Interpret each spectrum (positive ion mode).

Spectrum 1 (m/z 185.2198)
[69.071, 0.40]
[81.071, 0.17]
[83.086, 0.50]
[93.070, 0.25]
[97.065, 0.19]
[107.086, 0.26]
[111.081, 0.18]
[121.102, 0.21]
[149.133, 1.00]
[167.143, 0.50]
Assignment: No annotation. tR 797 s.

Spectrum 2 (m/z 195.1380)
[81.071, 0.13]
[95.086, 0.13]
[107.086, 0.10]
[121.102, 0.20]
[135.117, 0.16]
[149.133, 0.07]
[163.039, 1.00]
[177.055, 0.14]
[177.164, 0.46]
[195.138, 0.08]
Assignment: The ion is C12H19O2+. Much of the strong signal is not assigned to this ion. tR 800 s.

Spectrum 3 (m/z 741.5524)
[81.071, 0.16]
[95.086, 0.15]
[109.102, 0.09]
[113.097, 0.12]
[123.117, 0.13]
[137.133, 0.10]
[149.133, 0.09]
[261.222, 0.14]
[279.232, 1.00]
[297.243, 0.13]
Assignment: Ion formula probably C42H77O10+. tR 801 s.
Peak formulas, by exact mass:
m/z 81.071 C6H9+
m/z 95.086 C7H11+
m/z 109.102 C8H13+
m/z 113.097 C7H13O+
m/z 123.117 C9H15+
m/z 137.133 C10H17+
m/z 149.133 C11H17+
m/z 261.222 C18H29O+
m/z 279.232 C18H31O2+
m/z 297.243 C18H33O3+

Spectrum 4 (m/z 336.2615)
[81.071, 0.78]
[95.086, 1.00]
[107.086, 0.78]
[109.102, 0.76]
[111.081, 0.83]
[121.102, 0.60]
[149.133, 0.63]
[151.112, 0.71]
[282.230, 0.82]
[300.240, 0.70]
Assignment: Losses from the precursor: 2 H2O to 300.240, 3 H2O to 282.230. Low-mass fragments fit 121.102 C9H13+, 109.102 C8H13+, 107.086 C8H11+, 95.086 C7H11+, 81.071 C6H9+. tR 808 s.

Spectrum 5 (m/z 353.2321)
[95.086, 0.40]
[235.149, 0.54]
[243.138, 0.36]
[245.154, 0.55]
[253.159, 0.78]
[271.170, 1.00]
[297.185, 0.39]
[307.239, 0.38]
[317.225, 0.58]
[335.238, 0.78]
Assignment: Ion formula probably C18H34NaO5+. This ion alone may not settle the call. tR 808 s.
Peak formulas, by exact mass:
m/z 95.086 C7H11+

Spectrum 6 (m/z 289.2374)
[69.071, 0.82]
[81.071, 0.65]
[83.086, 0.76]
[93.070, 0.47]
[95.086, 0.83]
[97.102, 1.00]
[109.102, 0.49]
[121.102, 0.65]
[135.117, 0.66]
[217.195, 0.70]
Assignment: Ion C16H33O4+, likely [M+H]+ of C16H32O4; structure open. Likely class: Fatty Acyls. tR 796 s.
Peak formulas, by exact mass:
m/z 69.071 C5H9+
m/z 81.071 C6H9+
m/z 83.086 C6H11+
m/z 93.070 C7H9+
m/z 95.086 C7H11+
m/z 97.102 C7H13+
m/z 109.102 C8H13+
m/z 121.102 C9H13+
m/z 135.117 C10H15+
m/z 217.195 C16H25+ (loss of H8O4)
Ranked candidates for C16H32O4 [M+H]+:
10,16-dihydroxyhexadecanoic acid, O=C(O)CCCCCCCCC(O)CCCCCCO, p=0.13
9,16-dihydroxy-palmitic acid, O=C(O)CCCCCCCC(O)CCCCCCCO, p=0.05
11,16-dihydroxyhexadecanoic acid, O=C(O)CCCCCCCCCC(O)CCCCCO, p=0.03
other, p=0.79

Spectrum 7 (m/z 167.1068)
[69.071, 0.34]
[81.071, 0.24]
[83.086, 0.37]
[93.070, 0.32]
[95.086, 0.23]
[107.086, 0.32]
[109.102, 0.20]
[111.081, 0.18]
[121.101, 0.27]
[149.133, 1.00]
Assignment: The ion is C10H15O2+. tR 795 s.
Peak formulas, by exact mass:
m/z 69.071 C5H9+ (loss of C5H6O2)
m/z 81.071 C6H9+ (loss of C4H6O2)
m/z 83.086 C6H11+ (loss of C4H4O2)
m/z 93.070 C7H9+ (loss of C3H6O2)
m/z 95.086 C7H11+ (loss of C3H4O2)
m/z 107.086 C8H11+ (loss of C2H4O2)
m/z 109.102 C8H13+ (loss of C2H2O2)
m/z 111.081 C7H11O+ (loss of C3H4O)
m/z 121.101 C9H13+ (loss of CH2O2)

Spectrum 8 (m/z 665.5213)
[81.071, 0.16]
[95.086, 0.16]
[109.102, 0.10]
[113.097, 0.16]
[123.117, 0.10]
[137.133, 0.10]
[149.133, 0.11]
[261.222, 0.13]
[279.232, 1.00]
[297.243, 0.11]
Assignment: Ion formula probably C36H73O10+. tR 801 s.
Peak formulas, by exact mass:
m/z 81.071 C6H9+
m/z 95.086 C7H11+
m/z 109.102 C8H13+
m/z 113.097 C7H13O+
m/z 123.117 C9H15+
m/z 137.133 C10H17+
m/z 149.133 C11H17+
m/z 261.222 C18H29O+
m/z 279.232 C18H31O2+
m/z 297.243 C18H33O3+

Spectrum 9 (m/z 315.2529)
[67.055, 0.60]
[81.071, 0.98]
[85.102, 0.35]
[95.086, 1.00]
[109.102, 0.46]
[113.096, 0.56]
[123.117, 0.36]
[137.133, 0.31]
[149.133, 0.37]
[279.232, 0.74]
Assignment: Ion C18H35O4+, likely [M+H]+ of C18H34O4; structure open. tR 804 s.
Peak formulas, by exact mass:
m/z 67.055 C5H7+
m/z 81.071 C6H9+
m/z 85.102 C6H13+
m/z 95.086 C7H11+
m/z 109.102 C8H13+
m/z 113.096 C7H13O+
m/z 123.117 C9H15+
m/z 137.133 C10H17+
m/z 149.133 C11H17+
m/z 279.232 C18H31O2+ (loss of 2 H2O)

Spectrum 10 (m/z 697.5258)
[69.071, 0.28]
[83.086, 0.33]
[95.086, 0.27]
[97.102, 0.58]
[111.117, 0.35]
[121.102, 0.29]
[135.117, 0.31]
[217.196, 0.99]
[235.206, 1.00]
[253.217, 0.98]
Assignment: Formula candidates: C40H73O9+ (100% of fragment height). Top candidate: [M+H]+ of C40H72O9. If C40H73O9+: peaks explained: 253.217 C16H29O2+, 235.206 C16H27O+, 217.196 C16H25+, 135.117 C10H15+, 121.102 C9H13+, 111.117 C8H15+, 97.102 C7H13+, 95.086 C7H11+, 83.086 C6H11+, 69.071 C5H9+. tR 799 s.

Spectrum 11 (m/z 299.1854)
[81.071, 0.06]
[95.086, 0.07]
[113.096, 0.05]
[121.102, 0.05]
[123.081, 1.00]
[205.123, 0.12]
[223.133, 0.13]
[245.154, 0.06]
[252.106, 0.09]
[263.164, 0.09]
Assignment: Ion C16H27O5+, likely [M+H]+ of C16H26O5; structure open. tR 802 s.
Peak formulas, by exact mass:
m/z 81.071 C6H9+
m/z 95.086 C7H11+
m/z 113.096 C7H13O+
m/z 121.102 C9H13+
m/z 123.081 C8H11O+
m/z 205.123 C13H17O2+ (loss of C3H10O3)
m/z 223.133 C13H19O3+ (loss of C3H8O2)
m/z 245.154 C16H21O2+ (loss of 3 H2O)
m/z 263.164 C16H23O3+ (loss of 2 H2O)
Ranked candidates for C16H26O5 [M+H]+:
CC1CCC2(C)C(C)C(O)OC3OC4(C)CCC1C32OO4, p=0.19
CC1CCC2C(C)C(O)OC3OC4(C)CCC1C32COO4, p=0.06
CC1CCC2C(C)C(O)OC3OC4(C)CCCC1C32OO4, p=0.06
COC1OC(OC(C)=O)C23OCCC2C(C)CCC3C1C, p=0.03
CC1CCC2C(C)C(CO)OC3OC4(C)CCC1C32OO4, p=0.03
other, p=0.63

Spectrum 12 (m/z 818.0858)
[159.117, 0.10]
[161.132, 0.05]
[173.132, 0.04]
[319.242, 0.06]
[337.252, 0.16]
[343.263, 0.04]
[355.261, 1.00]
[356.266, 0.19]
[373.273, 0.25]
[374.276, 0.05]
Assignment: Low-mass fragments fit 161.132 C12H17+, 159.117 C12H15+. tR 786 s.

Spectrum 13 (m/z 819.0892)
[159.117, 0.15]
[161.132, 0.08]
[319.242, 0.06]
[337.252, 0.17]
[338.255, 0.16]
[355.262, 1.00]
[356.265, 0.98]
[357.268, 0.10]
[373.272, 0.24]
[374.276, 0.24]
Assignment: Low-mass fragments fit 161.132 C12H17+, 159.117 C12H15+. tR 790 s.

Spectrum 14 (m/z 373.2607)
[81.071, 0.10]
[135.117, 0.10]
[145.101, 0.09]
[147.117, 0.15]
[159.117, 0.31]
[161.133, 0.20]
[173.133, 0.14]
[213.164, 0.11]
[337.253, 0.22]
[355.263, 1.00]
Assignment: Ion formula probably C20H37O6+. This scan alone may not settle the call. Much of the strong signal is not assigned to this ion. tR 795 s.

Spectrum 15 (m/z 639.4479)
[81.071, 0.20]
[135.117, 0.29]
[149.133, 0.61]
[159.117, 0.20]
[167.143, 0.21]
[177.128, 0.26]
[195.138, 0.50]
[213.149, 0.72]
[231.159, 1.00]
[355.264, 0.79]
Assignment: Ion formula probably C36H63O9+. This ion alone may not settle the call. tR 791 s.
Peak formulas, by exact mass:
m/z 81.071 C6H9+
m/z 135.117 C10H15+
m/z 149.133 C11H17+
m/z 159.117 C12H15+
m/z 167.143 C11H19O+
m/z 177.128 C12H17O+
m/z 195.138 C12H19O2+
m/z 213.149 C12H21O3+
m/z 231.159 C12H23O4+

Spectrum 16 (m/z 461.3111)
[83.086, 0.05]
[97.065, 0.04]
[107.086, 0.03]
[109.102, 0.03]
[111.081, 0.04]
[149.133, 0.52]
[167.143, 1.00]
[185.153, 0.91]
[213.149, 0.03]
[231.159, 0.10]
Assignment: Ion formula probably C24H45O8+. tR 796 s.
Peak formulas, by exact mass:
m/z 83.086 C6H11+
m/z 97.065 C6H9O+
m/z 111.081 C7H11O+
m/z 149.133 C11H17+
m/z 167.143 C11H19O+
m/z 185.153 C11H21O2+
m/z 231.159 C12H23O4+

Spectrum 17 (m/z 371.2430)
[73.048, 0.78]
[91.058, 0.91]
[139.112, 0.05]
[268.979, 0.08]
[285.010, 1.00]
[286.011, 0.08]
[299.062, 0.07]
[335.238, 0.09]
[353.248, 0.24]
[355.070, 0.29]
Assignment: Likely siloxane background ion. tR 807 s.

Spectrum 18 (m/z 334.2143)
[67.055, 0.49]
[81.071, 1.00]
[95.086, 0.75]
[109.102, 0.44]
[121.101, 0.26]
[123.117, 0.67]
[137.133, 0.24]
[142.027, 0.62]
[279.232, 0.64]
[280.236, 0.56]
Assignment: Low-mass fragments fit 137.133 C10H17+, 123.117 C9H15+, 121.101 C9H13+, 109.102 C8H13+, 95.086 C7H11+, 81.071 C6H9+, 67.055 C5H7+. tR 793 s.

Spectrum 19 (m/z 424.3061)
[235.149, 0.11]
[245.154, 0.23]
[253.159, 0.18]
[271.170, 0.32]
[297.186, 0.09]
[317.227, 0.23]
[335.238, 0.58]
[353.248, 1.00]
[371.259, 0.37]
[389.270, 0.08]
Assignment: Tentatively 7-Ketodeoxycholic acid, CC(CCC(=O)O)C1CCC2C3C(=O)CC4CC(O)CCC4(C)C3CC(O)C12C (C24H38O5, [M+NH4]+). tR 803 s.
Peak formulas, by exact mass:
m/z 335.238 C24H31O+ (loss of H11NO4)
m/z 353.248 C24H33O2+ (loss of H9NO3)
m/z 371.259 C24H35O3+ (loss of 2 H2O + NH3)
m/z 389.270 C24H37O4+ (loss of H2O + NH3)
Ranked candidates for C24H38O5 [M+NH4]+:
7-Ketodeoxycholic acid, CC(CCC(=O)O)C1CCC2C3C(=O)CC4CC(O)CCC4(C)C3CC(O)C12C, p=0.66
other, p=0.34

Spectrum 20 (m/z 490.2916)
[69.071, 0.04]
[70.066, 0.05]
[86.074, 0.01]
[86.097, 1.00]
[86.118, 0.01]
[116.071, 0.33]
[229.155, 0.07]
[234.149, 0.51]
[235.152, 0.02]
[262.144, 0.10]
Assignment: Ion formula probably C26H40N3O6+. tR 804 s.
Peak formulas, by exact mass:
m/z 70.066 C4H8N+
m/z 86.097 C5H12N+
m/z 116.071 C5H10NO2+
m/z 229.155 C11H21N2O3+
m/z 234.149 C14H20NO2+
m/z 262.144 C15H20NO3+

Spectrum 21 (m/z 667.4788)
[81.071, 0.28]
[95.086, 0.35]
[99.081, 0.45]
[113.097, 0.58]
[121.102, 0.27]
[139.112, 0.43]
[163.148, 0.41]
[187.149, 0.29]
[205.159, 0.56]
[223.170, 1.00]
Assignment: Formula candidates: C38H67O9+ (100% of fragment height). Top candidate: [M+H]+ of C38H66O9. If C38H67O9+: peaks explained: 223.170 C14H23O2+, 205.159 C14H21O+, 187.149 C14H19+, 163.148 C12H19+, 139.112 C9H15O+, 121.102 C9H13+, 113.097 C7H13O+, 99.081 C6H11O+, 95.086 C7H11+, 81.071 C6H9+. tR 790 s.

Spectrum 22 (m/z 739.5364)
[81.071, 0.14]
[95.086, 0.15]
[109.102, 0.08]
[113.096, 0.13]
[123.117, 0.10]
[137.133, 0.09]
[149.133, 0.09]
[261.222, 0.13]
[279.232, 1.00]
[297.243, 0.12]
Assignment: Low-mass fragments fit 149.133 C11H17+, 137.133 C10H17+, 123.117 C9H15+, 109.102 C8H13+, 95.086 C7H11+, 81.071 C6H9+. Formula candidates: C42H75O10+ (100% of fragment height). tR 803 s.

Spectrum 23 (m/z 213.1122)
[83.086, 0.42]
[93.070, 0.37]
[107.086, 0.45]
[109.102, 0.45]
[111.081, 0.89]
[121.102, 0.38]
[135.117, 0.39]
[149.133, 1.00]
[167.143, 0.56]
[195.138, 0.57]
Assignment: The ion is C11H17O4+. tR 803 s.
Peak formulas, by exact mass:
m/z 83.086 C6H11+
m/z 93.070 C7H9+
m/z 107.086 C8H11+
m/z 109.102 C8H13+
m/z 111.081 C7H11O+
m/z 121.102 C9H13+ (loss of C2H4O4)
m/z 135.117 C10H15+ (loss of CH2O4)

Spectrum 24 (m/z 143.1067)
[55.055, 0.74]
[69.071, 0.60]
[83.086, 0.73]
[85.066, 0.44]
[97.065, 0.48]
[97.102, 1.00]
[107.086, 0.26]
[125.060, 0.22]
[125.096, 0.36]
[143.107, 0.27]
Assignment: Ion C8H15O2+, likely [M+H]+ of C8H14O2; structure open. tR 807 s.
Peak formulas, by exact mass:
m/z 55.055 C4H7+ (loss of C4H8O2)
m/z 69.071 C5H9+ (loss of C3H6O2)
m/z 83.086 C6H11+ (loss of C2H4O2)
m/z 85.066 C5H9O+ (loss of C3H6O)
m/z 97.065 C6H9O+ (loss of C2H6O)
m/z 97.102 C7H13+ (loss of CH2O2)
m/z 107.086 C8H11+ (loss of 2 H2O)
m/z 125.096 C8H13O+ (loss of H2O)
m/z 143.107 C8H15O2+ (precursor)

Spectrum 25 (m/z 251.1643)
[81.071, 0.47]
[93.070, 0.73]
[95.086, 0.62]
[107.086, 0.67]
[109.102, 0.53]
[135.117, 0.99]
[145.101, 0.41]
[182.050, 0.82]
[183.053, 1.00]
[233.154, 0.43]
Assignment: Ion C15H23O3+, likely [M+H]+ of C15H22O3; structure open. tR 789 s.
Peak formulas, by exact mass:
m/z 81.071 C6H9+
m/z 93.070 C7H9+
m/z 95.086 C7H11+
m/z 107.086 C8H11+
m/z 109.102 C8H13+
m/z 135.117 C10H15+
m/z 145.101 C11H13+
m/z 233.154 C15H21O2+ (loss of H2O)

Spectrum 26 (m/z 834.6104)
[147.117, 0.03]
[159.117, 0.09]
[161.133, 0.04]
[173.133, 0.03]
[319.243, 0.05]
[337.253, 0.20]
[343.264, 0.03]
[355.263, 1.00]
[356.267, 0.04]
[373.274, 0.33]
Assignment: Ion formula probably C48H84NO10+. tR 791 s.
Peak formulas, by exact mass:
m/z 159.117 C12H15+
m/z 161.133 C12H17+
m/z 319.243 C24H31+
m/z 337.253 C24H33O+
m/z 355.263 C24H35O2+
m/z 373.274 C24H37O3+

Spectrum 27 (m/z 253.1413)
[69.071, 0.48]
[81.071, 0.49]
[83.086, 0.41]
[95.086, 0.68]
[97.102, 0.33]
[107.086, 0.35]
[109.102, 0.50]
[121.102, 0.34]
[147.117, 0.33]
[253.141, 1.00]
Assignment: Ion C12H22NaO4+, likely [M+Na]+ of C12H22O4; structure open. tR 795 s.
Peak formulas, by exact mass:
m/z 69.071 C5H9+
m/z 81.071 C6H9+
m/z 83.086 C6H11+
m/z 95.086 C7H11+
m/z 97.102 C7H13+
m/z 107.086 C8H11+
m/z 109.102 C8H13+
m/z 121.102 C9H13+
m/z 147.117 C11H15+
m/z 253.141 C12H22NaO4+ (precursor)

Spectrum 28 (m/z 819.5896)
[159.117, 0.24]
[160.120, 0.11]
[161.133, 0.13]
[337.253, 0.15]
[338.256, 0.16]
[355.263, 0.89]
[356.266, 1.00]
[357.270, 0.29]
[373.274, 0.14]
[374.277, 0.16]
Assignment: The ion is C48H81O10+. What was isolated is the M+2 isotope of that ion. tR 787 s.

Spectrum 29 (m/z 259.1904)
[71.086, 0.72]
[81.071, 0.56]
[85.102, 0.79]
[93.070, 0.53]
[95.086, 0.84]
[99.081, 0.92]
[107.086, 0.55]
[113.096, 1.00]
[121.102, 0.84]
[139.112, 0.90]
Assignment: A weak lead: FA 14:1;O2, C14H26O4, [M+H]+. tR 788 s.
Peak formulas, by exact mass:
m/z 71.086 C5H11+
m/z 81.071 C6H9+
m/z 85.102 C6H13+
m/z 93.070 C7H9+
m/z 95.086 C7H11+
m/z 99.081 C6H11O+
m/z 107.086 C8H11+
m/z 113.096 C7H13O+
m/z 121.102 C9H13+
m/z 139.112 C9H15O+

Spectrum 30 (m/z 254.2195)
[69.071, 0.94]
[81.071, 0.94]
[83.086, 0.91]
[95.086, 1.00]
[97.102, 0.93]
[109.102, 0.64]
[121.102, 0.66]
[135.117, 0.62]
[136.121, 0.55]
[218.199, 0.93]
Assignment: Ion formula probably C16H29O2+. What was isolated is the M+1 isotope of that ion. tR 797 s.

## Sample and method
Organism or sample type: Mus musculus
Instrument: Q-Exactive
Study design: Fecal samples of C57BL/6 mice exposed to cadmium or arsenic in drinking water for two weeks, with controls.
Strain: C57BL/6
Material: feces
Time: 2 weeks exposure
Medium: drinking water
Method: nanoLC Q-Exactive positive DDA
Project: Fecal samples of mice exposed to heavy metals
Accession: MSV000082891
